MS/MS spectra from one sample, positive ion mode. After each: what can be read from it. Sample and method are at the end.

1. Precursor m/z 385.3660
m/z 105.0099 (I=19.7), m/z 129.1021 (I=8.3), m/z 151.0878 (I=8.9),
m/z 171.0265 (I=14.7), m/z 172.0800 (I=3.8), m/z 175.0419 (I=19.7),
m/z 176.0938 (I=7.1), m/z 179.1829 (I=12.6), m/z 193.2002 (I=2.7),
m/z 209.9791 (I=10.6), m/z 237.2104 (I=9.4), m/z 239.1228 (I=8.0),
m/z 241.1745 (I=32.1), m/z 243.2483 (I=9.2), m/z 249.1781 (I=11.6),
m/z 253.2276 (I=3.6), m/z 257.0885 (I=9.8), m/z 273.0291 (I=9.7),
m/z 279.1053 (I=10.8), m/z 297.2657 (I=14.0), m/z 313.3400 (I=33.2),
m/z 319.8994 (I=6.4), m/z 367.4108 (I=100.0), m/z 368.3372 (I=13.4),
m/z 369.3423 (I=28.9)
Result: Best ion formula, uncertain: C24H49O3+. Another ion of the same compound would help confirm this. Some main peaks are unassigned, so the spectrum may be mixed. Retention time: 48.8 min.

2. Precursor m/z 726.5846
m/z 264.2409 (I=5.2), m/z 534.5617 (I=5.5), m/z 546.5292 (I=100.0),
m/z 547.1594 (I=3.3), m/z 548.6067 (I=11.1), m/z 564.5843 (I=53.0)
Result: Best ion formula, uncertain: C42H80NO8+. Retention time: 47.2 min.

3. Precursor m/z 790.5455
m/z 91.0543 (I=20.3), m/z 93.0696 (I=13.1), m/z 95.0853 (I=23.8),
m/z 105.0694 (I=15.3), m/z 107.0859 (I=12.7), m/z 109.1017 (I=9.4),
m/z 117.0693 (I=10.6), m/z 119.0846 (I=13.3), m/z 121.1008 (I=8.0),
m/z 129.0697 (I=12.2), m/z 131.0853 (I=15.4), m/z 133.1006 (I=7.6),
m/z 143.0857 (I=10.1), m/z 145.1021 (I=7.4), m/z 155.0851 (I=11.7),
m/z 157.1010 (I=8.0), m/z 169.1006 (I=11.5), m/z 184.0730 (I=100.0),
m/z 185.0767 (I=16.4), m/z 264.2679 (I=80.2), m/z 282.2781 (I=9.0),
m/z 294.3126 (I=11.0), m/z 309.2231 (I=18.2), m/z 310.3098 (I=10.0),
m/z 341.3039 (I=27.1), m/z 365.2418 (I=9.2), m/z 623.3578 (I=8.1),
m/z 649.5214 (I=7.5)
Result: Low-mass fragments fit 169.1006 C13H13+, 157.1010 C12H13+, 155.0851 C12H11+, 143.0857 C11H11+, 133.1006 C10H13+, 131.0853 C10H11+, 129.0697 C10H9+, 121.1008 C9H13+, 119.0846 C9H11+, 117.0693 C9H9+, 109.1017 C8H13+, 107.0859 C8H11+, 105.0694 C8H9+, 95.0853 C7H11+, 93.0696 C7H9+, 91.0543 C7H7+. Retention time: 48.5 min.

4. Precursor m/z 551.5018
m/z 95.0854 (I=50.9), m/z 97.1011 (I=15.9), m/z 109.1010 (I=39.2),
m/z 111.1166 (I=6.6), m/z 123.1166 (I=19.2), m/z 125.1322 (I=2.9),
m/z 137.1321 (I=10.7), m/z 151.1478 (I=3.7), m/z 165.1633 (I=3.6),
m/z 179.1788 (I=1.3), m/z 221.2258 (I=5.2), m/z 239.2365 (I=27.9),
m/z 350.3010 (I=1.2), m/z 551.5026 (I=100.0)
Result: Ion formula C35H67O4+; adduct and structure open. Likely class: Glycerolipids. Retention time: 49.1 min.
Peak assignments: 551.5026 = C35H67O4+ (precursor) | 239.2365 = C16H31O+ | 221.2258 = C16H29+ | 165.1633 = C12H21+ | 151.1478 = C11H19+ | 137.1321 = C10H17+ | 125.1322 = C9H17+ | 123.1166 = C9H15+ | 111.1166 = C8H15+ | 109.1010 = C8H13+ | 97.1011 = C7H13+ | 95.0854 = C7H11+

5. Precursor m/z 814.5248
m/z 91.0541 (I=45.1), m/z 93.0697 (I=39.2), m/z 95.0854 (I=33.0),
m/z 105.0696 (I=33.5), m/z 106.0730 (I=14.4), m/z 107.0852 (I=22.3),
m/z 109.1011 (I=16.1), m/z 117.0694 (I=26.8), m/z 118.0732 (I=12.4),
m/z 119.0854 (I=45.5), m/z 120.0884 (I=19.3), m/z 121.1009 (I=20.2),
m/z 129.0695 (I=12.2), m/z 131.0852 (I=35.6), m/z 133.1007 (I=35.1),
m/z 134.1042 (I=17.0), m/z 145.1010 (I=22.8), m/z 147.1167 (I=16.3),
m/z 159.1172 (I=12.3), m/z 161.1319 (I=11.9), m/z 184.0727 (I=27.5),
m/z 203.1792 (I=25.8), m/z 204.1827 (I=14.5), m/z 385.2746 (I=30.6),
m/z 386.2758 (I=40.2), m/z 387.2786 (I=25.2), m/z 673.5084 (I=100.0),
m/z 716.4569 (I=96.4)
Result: Mass differences fit C2H8NO4P to 673.5084. Low-mass fragments fit 161.1319 C12H17+, 159.1172 C12H15+, 147.1167 C11H15+, 145.1010 C11H13+, 133.1007 C10H13+, 131.0852 C10H11+, 129.0695 C10H9+, 121.1009 C9H13+, 119.0854 C9H11+, 117.0694 C9H9+, 109.1011 C8H13+, 107.0852 C8H11+, 105.0696 C8H9+, 95.0854 C7H11+, 93.0697 C7H9+, 91.0541 C7H7+. Retention time: 49.1 min.

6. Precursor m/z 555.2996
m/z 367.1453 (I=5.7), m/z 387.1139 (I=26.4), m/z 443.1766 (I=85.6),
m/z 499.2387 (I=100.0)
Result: C36H44O3P+; most likely C36H43O3P as [M+H]+. No structure assigned. Likely class: Benzene and substituted derivatives. Retention time: 48.9 min.
Peak assignments: 499.2387 = C32H36O3P+ (C4H8 lost) | 443.1766 = C28H28O3P+ | 387.1139 = C24H20O3P+ | 367.1453 = C22H24O3P+

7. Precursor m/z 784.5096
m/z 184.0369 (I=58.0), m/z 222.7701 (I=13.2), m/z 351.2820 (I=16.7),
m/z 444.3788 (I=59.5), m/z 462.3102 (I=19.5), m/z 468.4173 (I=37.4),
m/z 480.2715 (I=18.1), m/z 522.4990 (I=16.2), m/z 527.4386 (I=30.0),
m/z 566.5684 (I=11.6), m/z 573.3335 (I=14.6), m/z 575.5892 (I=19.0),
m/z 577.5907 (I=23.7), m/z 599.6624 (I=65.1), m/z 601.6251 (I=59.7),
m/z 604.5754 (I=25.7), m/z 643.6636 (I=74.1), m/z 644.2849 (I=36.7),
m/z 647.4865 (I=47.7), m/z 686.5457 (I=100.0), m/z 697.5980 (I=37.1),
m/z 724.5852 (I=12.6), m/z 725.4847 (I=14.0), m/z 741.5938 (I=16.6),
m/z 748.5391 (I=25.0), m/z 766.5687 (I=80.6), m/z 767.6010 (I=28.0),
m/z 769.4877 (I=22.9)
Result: Best ion formula, uncertain: C42H75NO10P+. Retention time: 46.7 min.

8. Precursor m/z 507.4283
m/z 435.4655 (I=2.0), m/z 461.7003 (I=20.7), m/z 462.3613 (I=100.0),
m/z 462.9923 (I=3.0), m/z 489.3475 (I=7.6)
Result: Tentative formulas, best first: C34H55N2O+ 0.16. Retention time: 46.8 min.

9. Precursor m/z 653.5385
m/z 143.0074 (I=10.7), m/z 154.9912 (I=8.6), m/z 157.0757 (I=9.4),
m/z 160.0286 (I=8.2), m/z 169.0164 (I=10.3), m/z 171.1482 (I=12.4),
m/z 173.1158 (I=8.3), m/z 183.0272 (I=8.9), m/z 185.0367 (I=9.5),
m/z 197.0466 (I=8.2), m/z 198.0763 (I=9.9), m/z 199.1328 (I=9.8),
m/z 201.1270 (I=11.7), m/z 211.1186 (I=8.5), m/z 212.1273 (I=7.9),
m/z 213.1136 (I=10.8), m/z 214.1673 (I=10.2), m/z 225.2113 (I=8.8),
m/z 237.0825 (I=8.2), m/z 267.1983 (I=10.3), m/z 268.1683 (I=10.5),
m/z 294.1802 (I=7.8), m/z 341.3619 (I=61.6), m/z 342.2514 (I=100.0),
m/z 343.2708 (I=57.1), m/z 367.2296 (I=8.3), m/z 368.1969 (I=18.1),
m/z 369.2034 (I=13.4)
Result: Low-mass fragments fit 157.0757 C10H9N2+. Retention time: 49.5 min.

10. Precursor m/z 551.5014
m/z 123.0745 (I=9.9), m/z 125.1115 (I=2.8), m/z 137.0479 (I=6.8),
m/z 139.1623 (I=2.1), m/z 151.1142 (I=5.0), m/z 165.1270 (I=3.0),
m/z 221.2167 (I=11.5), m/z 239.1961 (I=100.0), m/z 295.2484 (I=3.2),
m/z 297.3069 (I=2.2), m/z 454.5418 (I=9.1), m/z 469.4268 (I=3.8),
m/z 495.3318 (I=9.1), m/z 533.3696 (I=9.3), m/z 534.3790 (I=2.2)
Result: Ion formula C35H67O4+; adduct and structure open. A better scan would help confirm this. Retention time: 48.1 min.

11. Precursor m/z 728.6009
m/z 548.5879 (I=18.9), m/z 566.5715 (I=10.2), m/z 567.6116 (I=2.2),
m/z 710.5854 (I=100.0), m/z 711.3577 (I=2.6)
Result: Best ion formula, uncertain: C42H82NO8+. Retention time: 48.5 min.

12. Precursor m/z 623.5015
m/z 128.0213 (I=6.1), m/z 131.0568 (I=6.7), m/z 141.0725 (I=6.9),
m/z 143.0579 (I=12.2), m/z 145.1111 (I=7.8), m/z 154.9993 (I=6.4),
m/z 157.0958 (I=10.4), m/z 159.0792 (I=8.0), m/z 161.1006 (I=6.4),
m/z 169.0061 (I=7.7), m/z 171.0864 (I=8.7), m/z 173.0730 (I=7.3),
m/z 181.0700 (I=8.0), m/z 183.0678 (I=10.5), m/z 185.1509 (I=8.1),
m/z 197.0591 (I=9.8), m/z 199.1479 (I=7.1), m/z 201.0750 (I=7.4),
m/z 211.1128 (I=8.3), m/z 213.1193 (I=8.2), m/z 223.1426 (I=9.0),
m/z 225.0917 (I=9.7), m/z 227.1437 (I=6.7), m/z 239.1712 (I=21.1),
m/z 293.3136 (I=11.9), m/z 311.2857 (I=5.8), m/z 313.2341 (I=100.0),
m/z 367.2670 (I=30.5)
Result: Ion formula C41H67O4+; adduct and structure open. A better scan would help confirm this. Some main peaks are unassigned, so the spectrum may be mixed. Retention time: 46.2 min.

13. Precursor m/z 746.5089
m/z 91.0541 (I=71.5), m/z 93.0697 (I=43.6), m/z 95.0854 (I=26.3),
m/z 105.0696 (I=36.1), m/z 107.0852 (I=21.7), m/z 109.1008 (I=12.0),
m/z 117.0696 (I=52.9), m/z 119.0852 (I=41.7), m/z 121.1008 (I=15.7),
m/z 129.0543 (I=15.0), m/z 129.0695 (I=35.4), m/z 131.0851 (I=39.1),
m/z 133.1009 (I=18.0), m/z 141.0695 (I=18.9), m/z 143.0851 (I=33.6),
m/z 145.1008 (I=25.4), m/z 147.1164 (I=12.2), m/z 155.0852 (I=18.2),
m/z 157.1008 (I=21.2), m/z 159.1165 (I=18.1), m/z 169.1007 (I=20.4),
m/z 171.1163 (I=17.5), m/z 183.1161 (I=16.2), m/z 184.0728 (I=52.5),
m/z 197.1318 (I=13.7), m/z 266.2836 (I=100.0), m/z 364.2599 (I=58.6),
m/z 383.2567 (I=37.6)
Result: Best ion formula, uncertain: C43H73NO7P+. Retention time: 48.4 min.
Peak assignments: 364.2599 = C18H39NO4P+ | 266.2836 = C18H36N+ | 197.1318 = C15H17+ | 184.0728 = C5H15NO4P+ | 183.1161 = C14H15+ | 171.1163 = C13H15+ | 169.1007 = C13H13+ | 159.1165 = C12H15+ | 157.1008 = C12H13+ | 155.0852 = C12H11+ | 147.1164 = C11H15+ | 145.1008 = C11H13+ | 143.0851 = C11H11+ | 141.0695 = C11H9+ | 133.1009 = C10H13+ | 131.0851 = C10H11+ | 129.0695 = C10H9+ | 129.0543 = C6H9O3+ | 121.1008 = C9H13+ | 119.0852 = C9H11+ | 117.0696 = C9H9+ | 109.1008 = C8H13+ | 107.0852 = C8H11+ | 105.0696 = C8H9+ | 95.0854 = C7H11+ | 93.0697 = C7H9+ | 91.0541 = C7H7+

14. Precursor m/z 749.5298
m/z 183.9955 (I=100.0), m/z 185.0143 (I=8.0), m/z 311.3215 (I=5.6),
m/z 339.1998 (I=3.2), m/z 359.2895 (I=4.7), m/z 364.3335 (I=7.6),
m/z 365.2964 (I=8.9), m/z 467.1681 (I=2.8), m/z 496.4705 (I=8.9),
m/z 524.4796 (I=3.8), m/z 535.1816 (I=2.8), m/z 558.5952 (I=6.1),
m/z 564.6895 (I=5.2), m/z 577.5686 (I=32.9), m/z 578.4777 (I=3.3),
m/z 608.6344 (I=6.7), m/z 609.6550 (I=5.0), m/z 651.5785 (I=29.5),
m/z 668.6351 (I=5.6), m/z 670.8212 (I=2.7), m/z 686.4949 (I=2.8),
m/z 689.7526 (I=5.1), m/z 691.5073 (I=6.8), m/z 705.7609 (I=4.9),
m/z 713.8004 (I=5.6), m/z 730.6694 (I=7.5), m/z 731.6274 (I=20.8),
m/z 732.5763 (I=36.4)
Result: Best ion formula, uncertain: C40H78O10P+. A better scan would help confirm this. Some main peaks are unassigned, so the spectrum may be mixed. Retention time: 49.6 min.

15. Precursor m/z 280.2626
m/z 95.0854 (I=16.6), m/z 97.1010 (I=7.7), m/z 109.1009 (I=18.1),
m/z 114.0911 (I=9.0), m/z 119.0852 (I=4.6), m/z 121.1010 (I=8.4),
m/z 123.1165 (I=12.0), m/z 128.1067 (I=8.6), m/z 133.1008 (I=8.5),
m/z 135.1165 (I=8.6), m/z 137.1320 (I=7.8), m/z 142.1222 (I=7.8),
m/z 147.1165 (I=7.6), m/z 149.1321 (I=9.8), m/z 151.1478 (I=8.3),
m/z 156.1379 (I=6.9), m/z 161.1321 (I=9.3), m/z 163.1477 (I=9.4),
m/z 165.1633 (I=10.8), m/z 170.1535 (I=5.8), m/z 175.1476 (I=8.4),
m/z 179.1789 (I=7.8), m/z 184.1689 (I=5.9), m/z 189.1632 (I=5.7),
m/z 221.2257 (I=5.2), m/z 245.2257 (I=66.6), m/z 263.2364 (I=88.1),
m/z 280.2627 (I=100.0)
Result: Probably FA 18:2 amide, C18H33NO, as [M+H]+. Retention time: 48.6 min.
Peak assignments: 280.2627 = C18H34NO+ (precursor) | 263.2364 = C18H31O+ (NH3 lost) | 245.2257 = C18H29+ (H2O + NH3 lost) | 221.2257 = C16H29+ (C2H5NO lost) | 184.1689 = C11H22NO+ (C7H12 lost) | 179.1789 = C13H23+ | 170.1535 = C10H20NO+ | 165.1633 = C12H21+ | 163.1477 = C12H19+ | 156.1379 = C9H18NO+ | 151.1478 = C11H19+ | 149.1321 = C11H17+ | 147.1165 = C11H15+ | 142.1222 = C8H16NO+ | 137.1320 = C10H17+ | 135.1165 = C10H15+ | 133.1008 = C10H13+ | 128.1067 = C7H14NO+ | 123.1165 = C9H15+ | 121.1010 = C9H13+ | 119.0852 = C9H11+ | 114.0911 = C6H12NO+ | 109.1009 = C8H13+ | 97.1010 = C7H13+ | 95.0854 = C7H11+

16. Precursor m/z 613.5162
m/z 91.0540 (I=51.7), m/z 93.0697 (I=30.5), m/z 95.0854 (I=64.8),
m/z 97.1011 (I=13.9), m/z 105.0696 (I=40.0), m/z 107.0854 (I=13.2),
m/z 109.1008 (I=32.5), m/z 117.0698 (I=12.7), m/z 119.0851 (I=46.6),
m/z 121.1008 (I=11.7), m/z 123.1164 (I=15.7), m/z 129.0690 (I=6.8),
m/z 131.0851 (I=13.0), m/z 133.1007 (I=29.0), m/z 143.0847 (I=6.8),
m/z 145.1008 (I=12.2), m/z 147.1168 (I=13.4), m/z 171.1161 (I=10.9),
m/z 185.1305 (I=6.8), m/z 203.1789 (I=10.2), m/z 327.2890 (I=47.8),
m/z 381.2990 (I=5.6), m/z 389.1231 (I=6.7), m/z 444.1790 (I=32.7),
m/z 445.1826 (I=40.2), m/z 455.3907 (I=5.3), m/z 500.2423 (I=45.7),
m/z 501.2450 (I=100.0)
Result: Best ion formula, uncertain: C40H69O4+. Retention time: 48.0 min.
Peak assignments: 381.2990 = C23H41O4+ | 327.2890 = C20H39O3+ | 203.1789 = C15H23+ | 171.1161 = C13H15+ | 147.1168 = C11H15+ | 145.1008 = C11H13+ | 143.0847 = C11H11+ | 133.1007 = C10H13+ | 131.0851 = C10H11+ | 129.0690 = C10H9+ | 123.1164 = C9H15+ | 121.1008 = C9H13+ | 119.0851 = C9H11+ | 117.0698 = C9H9+ | 109.1008 = C8H13+ | 107.0854 = C8H11+ | 105.0696 = C8H9+ | 97.1011 = C7H13+ | 95.0854 = C7H11+ | 93.0697 = C7H9+ | 91.0540 = C7H7+

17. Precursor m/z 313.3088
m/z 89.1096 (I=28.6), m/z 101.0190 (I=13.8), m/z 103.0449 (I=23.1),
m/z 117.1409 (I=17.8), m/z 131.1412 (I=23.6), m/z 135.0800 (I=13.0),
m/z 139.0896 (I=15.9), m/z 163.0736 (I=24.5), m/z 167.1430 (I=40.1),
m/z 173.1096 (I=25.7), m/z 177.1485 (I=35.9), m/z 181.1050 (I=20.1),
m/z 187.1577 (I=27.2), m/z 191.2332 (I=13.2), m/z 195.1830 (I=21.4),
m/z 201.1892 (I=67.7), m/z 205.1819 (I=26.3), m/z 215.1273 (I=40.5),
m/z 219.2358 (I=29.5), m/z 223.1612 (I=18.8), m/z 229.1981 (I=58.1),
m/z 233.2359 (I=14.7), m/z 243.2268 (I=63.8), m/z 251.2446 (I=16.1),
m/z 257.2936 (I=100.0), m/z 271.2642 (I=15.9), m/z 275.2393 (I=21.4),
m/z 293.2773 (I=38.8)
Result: Ion formula C20H41O2+; adduct and structure open. A better scan would help confirm this. Retention time: 48.8 min.

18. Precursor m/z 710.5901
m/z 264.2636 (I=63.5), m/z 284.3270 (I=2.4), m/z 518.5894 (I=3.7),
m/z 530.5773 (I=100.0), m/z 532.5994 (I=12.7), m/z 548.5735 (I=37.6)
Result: C42H80NO7+; most likely C42H81NO8 as [M+H-H2O]+. No structure assigned. A better scan would help confirm this. Retention time: 48.4 min.
Peak assignments: 548.5735 = C37H74NO+

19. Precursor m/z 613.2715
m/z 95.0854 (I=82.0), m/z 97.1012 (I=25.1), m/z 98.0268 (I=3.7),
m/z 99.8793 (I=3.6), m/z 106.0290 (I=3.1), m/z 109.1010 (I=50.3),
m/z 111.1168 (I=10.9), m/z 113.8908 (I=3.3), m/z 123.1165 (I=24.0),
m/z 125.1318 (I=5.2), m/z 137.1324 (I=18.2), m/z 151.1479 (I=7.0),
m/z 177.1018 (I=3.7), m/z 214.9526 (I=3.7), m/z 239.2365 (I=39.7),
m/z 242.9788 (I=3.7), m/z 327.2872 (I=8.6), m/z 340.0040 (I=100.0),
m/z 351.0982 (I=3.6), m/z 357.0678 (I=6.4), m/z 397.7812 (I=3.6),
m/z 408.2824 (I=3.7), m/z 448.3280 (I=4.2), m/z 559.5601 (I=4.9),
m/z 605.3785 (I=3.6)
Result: Low-mass fragments fit 151.1479 C11H19+, 137.1324 C10H17+, 125.1318 C9H17+, 123.1165 C9H15+, 111.1168 C8H15+, 109.1010 C8H13+, 97.1012 C7H13+, 95.0854 C7H11+. Retention time: 47.0 min.

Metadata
Sample origin: Mus musculus
Instrument: LTQ Orbitrap Velos
Time: 4 days
Strain: C57BL/6J
Material: brain cortex
Method: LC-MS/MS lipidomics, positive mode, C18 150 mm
Treatment: mock (PBS)
Extract: MPLEx chloroform/methanol, lipid phase
Title: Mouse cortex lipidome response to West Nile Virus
